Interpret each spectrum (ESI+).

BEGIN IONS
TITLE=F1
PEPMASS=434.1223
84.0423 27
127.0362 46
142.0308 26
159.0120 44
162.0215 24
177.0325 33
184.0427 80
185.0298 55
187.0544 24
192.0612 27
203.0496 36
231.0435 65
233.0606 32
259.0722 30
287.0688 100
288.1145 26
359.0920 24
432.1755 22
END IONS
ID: C16H24N3O9S+; most likely C16H23N3O9S as [M+H]+. No structure assigned. Class: Carboxylic acids and derivatives. Confidence 0.71. RT = 178 s.
Assigned peaks: 359.0920: C14H19N2O7S+ (loss of C2H5NO2); 288.1145: C15H18N3OS+; 287.0688: C11H15N2O5S+; 259.0722: C13H11N2O4+; 231.0435: C8H11N2O4S+; 192.0612: C5H10N3O5+; 185.0298: C4H9O8+; 184.0427: C8H10NO2S+; 162.0215: C5H8NO3S+; 159.0120: C6H7O3S+; 142.0308: C6H8NOS+

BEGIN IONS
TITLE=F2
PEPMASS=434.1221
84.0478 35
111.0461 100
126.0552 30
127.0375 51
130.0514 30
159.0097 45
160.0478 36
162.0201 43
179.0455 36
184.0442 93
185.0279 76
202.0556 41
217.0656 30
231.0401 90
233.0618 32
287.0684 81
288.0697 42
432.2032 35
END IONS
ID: C16H24N3O9S+; most likely C16H23N3O9S as [M+H]+. No structure assigned. A better scan would help confirm this. Confidence 0.71. RT = 179 s.
Assigned peaks: 287.0684: C11H15N2O5S+; 231.0401: C11H7N2O4+; 202.0556: C4H12NO8+; 184.0442: C4H10NO7+; 179.0455: C8H7N2O3+; 130.0514: C8H6N2+•; 127.0375: C4H5N3O2+•; 126.0552: C6H8NO2+

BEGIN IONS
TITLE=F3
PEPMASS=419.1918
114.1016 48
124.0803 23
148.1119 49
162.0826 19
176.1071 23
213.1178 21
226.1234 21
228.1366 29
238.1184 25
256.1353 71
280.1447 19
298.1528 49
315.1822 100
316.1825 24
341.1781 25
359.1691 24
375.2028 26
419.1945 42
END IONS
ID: Neutral losses: CO2 to 375.2028, C2H4O2 to 359.1691. Low-mass fragments fit 148.1119 C10H14N+, 114.1016 C5H12N3+. RT = 179 s

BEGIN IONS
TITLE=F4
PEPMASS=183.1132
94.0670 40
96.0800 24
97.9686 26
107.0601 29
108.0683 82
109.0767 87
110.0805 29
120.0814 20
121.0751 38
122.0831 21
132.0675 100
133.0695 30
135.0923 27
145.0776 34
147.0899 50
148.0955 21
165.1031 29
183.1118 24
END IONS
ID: C9H15N2O2+; most likely C9H14N2O2 as [M+H]+. No structure assigned. RT = 181 s

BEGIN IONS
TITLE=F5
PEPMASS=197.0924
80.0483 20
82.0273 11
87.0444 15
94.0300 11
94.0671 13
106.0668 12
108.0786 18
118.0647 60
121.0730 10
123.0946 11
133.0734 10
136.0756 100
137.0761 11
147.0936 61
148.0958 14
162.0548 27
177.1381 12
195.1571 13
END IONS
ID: C9H13N2O3+; most likely C9H12N2O3 as [M+H]+. No structure assigned. A better scan would help confirm this. Confidence 0.79. RT = 182 s.
Assigned peaks: 162.0548: C9H8NO2+ (loss of H2O + NH3); 136.0756: C8H10NO+ (loss of CH3NO2); 118.0647: C8H8N+ (loss of CH5NO3); 87.0444: C4H7O2+; 80.0483: C5H6N+

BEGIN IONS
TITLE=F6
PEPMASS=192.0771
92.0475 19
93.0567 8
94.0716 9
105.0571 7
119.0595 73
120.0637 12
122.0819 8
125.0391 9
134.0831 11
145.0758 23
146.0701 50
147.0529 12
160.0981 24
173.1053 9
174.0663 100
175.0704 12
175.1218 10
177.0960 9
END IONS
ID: C9H10N3O2+; most likely C9H9N3O2 as [M+H]+. No structure assigned. Confidence 0.86. RT = 184 s.
Assigned peaks: 174.0663: C9H8N3O+ (loss of H2O); 146.0701: C8H8N3+ (loss of CH2O2); 134.0831: C8H10N2+•; 119.0595: C7H7N2+ (loss of C2H3NO2)

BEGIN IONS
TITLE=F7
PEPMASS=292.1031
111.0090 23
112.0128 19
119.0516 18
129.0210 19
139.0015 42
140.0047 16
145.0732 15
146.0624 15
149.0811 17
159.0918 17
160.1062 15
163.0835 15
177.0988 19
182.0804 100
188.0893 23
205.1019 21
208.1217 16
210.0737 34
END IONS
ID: Best ion formula, uncertain: C11H18NO8+. A better scan would help confirm this. RT = 188 s

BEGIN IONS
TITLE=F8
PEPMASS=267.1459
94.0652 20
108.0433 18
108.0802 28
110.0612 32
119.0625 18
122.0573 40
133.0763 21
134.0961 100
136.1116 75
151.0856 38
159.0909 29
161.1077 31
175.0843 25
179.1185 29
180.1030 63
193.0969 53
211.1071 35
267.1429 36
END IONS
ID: Low-mass fragments fit 136.1116 C9H14N+, 134.0961 C9H12N+, 108.0802 C7H10N+, 94.0652 C6H8N+. RT = 189 s

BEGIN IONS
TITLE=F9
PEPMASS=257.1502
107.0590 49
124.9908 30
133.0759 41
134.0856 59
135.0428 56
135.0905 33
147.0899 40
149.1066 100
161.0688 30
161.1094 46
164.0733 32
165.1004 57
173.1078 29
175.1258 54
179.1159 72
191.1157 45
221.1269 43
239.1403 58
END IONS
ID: Best ion formula, uncertain: C12H21N2O4+. Confidence 0.63. RT = 198 s.
Assigned peaks: 239.1403: C12H19N2O3+ (loss of H2O); 221.1269: C12H17N2O2+ (loss of 2 H2O); 173.1078: C11H13N2+ (loss of CH8O4); 149.1066: C9H13N2+; 135.0905: C8H11N2+; 135.0428: C8H7O2+; 133.0759: C8H9N2+

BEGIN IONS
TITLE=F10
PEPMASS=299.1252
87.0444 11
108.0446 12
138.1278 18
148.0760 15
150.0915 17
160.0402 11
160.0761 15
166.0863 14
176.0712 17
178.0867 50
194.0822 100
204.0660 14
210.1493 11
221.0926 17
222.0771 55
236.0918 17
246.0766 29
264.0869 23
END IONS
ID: Best ion formula, uncertain: C13H19N2O6+. Confidence 0.81. RT = 206 s.
Assigned peaks: 264.0869: C13H14NO5+ (loss of H2O + NH3); 246.0766: C13H12NO4+ (loss of 2 H2O + NH3); 236.0918: C12H14NO4+ (loss of CH5NO2); 222.0771: C11H12NO4+ (loss of C2H7NO2); 221.0926: C11H13N2O3+ (loss of C2H6O3); 204.0660: C11H10NO3+ (loss of C2H9NO3); 194.0822: C10H12NO3+; 178.0867: C10H12NO2+; 176.0712: C10H10NO2+; 166.0863: C9H12NO2+; 160.0761: C10H10NO+; 160.0402: C9H6NO2+; 150.0915: C9H12NO+; 148.0760: C9H10NO+; 138.1278: C9H16N+; 108.0446: C6H6NO+; 87.0444: C4H7O2+

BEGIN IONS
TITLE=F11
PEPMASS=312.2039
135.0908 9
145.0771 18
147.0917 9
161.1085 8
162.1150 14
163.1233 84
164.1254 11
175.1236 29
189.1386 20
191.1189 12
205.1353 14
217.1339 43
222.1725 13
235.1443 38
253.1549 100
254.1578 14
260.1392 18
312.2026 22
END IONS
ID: Best ion formula, uncertain: C14H26N5O3+. Confidence 0.59. RT = 206 s.
Assigned peaks: 312.2026: precursor; 253.1549: C13H21N2O3+ (loss of CH5N3); 235.1443: C13H19N2O2+ (loss of CH7N3O); 217.1339: C13H17N2O+ (loss of CH9N3O2); 191.1189: C11H15N2O+; 189.1386: C12H17N2+; 175.1236: C11H15N2+; 163.1233: C10H15N2+; 162.1150: C10H14N2+•; 161.1085: C10H13N2+; 147.0917: C9H11N2+; 145.0771: C9H9N2+; 135.0908: C8H11N2+

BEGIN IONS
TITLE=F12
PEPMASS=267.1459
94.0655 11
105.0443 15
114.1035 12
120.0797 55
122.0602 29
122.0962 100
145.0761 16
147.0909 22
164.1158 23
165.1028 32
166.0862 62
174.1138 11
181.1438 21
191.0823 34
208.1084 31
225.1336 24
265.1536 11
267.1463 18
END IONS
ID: C12H19N4O3+; most likely C12H18N4O3 as [M+H]+. No structure assigned. Confidence 0.74. RT = 208 s.
Assigned peaks: 267.1463: precursor; 225.1336: C10H17N4O2+ (loss of C2H2O); 208.1084: C10H14N3O2+ (loss of C2H5NO); 191.0823: C10H11N2O2+ (loss of C2H8N2O); 181.1438: C9H17N4+ (loss of C3H2O3); 174.1138: C11H14N2+•; 166.0862: C9H12NO2+; 165.1028: C9H13N2O+; 147.0909: C9H11N2+; 145.0761: C9H9N2+; 122.0962: C8H12N+; 122.0602: C7H8NO+; 120.0797: C8H10N+; 105.0443: C6H5N2+; 94.0655: C6H8N+

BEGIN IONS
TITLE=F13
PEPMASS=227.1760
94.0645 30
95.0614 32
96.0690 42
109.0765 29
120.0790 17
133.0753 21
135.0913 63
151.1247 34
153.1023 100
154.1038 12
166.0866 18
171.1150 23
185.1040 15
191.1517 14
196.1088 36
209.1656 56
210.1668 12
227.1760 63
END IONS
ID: Ion formula C12H23N2O2+; adduct and structure open. A better scan would help confirm this. RT = 209 s

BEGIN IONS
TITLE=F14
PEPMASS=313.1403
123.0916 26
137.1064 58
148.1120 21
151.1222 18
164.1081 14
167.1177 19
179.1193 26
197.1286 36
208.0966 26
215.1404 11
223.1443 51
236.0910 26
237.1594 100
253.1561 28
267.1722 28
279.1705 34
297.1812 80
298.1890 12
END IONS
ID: Low-mass fragments fit 164.1081 C10H14NO+, 148.1120 C10H14N+, 123.0916 C7H11N2+. RT = 211 s

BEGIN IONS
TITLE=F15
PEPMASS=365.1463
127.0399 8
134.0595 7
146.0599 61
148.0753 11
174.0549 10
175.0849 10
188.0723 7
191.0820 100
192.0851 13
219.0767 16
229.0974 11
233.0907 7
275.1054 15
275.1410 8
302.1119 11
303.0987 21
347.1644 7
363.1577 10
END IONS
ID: No annotation. RT = 211 s

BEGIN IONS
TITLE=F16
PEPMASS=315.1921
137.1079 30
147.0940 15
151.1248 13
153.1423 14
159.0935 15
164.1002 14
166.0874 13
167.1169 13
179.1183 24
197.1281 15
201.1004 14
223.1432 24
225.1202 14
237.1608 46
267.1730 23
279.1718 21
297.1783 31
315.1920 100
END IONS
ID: Best ion formula, uncertain: C15H27N2O5+. A better scan would help confirm this. RT = 213 s

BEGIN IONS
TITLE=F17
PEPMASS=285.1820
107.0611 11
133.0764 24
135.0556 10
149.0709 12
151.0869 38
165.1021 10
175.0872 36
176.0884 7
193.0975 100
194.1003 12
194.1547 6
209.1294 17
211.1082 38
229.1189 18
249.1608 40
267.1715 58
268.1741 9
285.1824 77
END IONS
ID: Best ion formula, uncertain: C14H25N2O4+. Confidence 0.70. RT = 214 s.
Assigned peaks: 285.1824: precursor; 267.1715: C14H23N2O3+ (loss of H2O); 249.1608: C14H21N2O2+ (loss of 2 H2O); 229.1189: C10H17N2O4+ (loss of C4H8); 211.1082: C10H15N2O3+ (loss of C4H10O); 209.1294: C11H17N2O2+ (loss of C3H8O2); 194.1547: C12H20NO+ (loss of C2H5NO3); 165.1021: C9H13N2O+; 151.0869: C8H11N2O+; 149.0709: C8H9N2O+; 135.0556: C7H7N2O+; 133.0764: C8H9N2+; 107.0611: C6H7N2+

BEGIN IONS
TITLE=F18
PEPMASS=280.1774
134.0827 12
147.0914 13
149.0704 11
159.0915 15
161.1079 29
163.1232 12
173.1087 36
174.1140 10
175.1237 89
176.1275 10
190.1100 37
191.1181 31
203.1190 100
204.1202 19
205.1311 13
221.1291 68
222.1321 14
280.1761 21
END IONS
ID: Low-mass fragments fit 159.0915 C10H11N2+, 147.0914 C9H11N2+. Often a marker: 159.0915 (tryptophan immonium); isomers are possible. RT = 215 s

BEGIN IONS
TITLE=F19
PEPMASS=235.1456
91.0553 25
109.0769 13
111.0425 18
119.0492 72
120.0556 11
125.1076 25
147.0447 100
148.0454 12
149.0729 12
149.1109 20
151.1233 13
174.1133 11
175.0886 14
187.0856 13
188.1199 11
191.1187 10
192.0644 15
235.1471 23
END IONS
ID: Tentatively Coumaroyl putrescin, NCCCCNC(=O)C=Cc1ccc(O)cc1 (C13H18N2O2, [M+H]+). Class: Cinnamic acids and derivatives. A better scan would help confirm this. Confidence 0.54. RT = 221 s.
Structure candidates for C13H18N2O2 [M+H]+, most likely first: Coumaroyl putrescin, NCCCCNC(=O)C=Cc1ccc(O)cc1, p=0.54; other, p=0.46
Assigned peaks: 191.1187: C11H15N2O+ (loss of C2H4O); 187.0856: C11H11N2O+ (loss of C2H8O); 151.1233: C9H15N2+ (loss of C4H4O2); 147.0447: C9H7O2+ (loss of C4H12N2); 125.1076: C7H13N2+; 119.0492: C8H7O+; 109.0769: C6H9N2+; 91.0553: C7H7+

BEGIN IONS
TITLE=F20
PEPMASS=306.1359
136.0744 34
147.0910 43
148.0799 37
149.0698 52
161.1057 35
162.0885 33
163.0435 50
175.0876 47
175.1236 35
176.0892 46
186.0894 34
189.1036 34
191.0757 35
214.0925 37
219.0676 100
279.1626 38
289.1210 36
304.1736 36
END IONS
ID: Best ion formula, uncertain: C16H20NO5+. A better scan would help confirm this. Much of the strong signal is not assigned to this ion. RT = 221 s

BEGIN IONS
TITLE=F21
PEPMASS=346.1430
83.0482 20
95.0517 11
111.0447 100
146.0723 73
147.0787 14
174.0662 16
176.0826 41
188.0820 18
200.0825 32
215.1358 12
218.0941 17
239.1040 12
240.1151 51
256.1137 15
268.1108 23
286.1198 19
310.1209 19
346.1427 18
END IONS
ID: C17H20N3O5+; most likely C17H19N3O5 as [M+H]+. No structure assigned. Confidence 0.87. RT = 224 s.
Assigned peaks: 346.1427: precursor; 240.1151: C16H16O2+•; 239.1040: C11H15N2O4+; 218.0941: C13H14O3+•; 200.0825: C11H10N3O+; 188.0820: C10H10N3O+; 176.0826: C9H10N3O+; 174.0662: C9H8N3O+; 147.0787: C8H9N3+•; 111.0447: C6H7O2+; 83.0482: C5H7O+

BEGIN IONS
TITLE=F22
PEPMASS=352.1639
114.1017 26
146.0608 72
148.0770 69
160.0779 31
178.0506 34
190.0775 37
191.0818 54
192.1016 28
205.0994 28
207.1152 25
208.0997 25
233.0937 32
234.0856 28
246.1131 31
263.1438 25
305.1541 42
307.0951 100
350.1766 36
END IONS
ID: Low-mass fragments fit 114.1017 C5H12N3+. RT = 228 s

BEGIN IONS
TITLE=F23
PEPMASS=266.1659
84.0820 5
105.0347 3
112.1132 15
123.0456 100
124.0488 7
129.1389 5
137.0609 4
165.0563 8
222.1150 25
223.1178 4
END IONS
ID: Low-mass fragments fit 129.1389 C7H17N2+, 112.1132 C7H14N+. RT = 232 s

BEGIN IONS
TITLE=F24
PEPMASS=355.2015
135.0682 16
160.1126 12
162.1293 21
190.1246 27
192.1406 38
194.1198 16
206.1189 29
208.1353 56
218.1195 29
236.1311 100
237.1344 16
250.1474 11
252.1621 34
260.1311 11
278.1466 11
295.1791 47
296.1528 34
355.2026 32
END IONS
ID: Best ion formula, uncertain: C21H27N2O3+. Confidence 0.88. RT = 241 s.
Assigned peaks: 355.2026: precursor; 296.1528: C18H20N2O2+•; 295.1791: C19H23N2O+ (loss of C2H4O2); 260.1311: C18H16N2+•; 252.1621: C17H20N2+•; 250.1474: C17H18N2+•; 236.1311: C16H16N2+•; 206.1189: C12H16NO2+; 160.1126: C11H14N+; 135.0682: C8H9NO+•

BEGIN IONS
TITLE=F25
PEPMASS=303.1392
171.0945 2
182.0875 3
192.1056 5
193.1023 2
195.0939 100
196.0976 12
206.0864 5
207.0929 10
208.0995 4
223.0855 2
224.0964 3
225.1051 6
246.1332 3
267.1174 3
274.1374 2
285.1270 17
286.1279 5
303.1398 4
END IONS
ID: Neutral losses: H2O to 285.1270. Candidate ion formulas, none certain: C13H23N2O4S+ (83% of fragment height). RT = 242 s

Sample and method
Sample origin: Solanum tuberosum
MS platform: maXis Impact
Preparation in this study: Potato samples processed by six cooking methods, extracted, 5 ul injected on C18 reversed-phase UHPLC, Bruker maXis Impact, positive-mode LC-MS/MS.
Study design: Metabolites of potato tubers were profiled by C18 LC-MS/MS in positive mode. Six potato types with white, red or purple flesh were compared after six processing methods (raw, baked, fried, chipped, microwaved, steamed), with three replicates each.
Method: C18 reversed-phase, positive polarity, maXis Impact
Flesh color: Red
Strain: All Red
Treatment: Chips
Material: potato tuber
Dataset: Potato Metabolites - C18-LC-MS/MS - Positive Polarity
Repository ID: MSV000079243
